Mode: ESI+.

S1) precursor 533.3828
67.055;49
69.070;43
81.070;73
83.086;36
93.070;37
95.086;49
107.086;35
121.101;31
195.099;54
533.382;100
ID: Fragments with one fitting formula: 107.086 C8H11+, 95.086 C7H11+, 93.070 C7H9+, 83.086 C6H11+, 81.070 C6H9+, 69.070 C5H9+, 67.055 C5H7+. Retention 8.3 min.

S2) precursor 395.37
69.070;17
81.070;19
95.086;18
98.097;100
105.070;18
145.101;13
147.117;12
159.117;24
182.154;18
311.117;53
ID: Fragments with one fitting formula: 159.117 C12H15+, 147.117 C11H15+, 145.101 C11H13+, 105.070 C8H9+, 98.097 C6H12N+, 95.086 C7H11+, 81.070 C6H9+, 69.070 C5H9+. Retention 8.3 min.

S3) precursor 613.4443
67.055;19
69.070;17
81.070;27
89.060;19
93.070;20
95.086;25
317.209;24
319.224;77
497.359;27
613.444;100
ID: Fragments with one fitting formula: 95.086 C7H11+, 93.070 C7H9+, 89.060 C4H9O2+, 81.070 C6H9+, 69.070 C5H9+, 67.055 C5H7+. Commonly read as 89.060 (polyethylene glycol unit), though other structures fit. Retention 8.3 min.

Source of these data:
Species: Euphorbiaceae
Instrument: Q-Exactive Plus
Preparation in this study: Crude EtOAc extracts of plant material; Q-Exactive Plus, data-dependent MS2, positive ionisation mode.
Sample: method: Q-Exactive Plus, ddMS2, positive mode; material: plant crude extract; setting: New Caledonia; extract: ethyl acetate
Project: New Caledonian Euphorbiaceae part1
MassIVE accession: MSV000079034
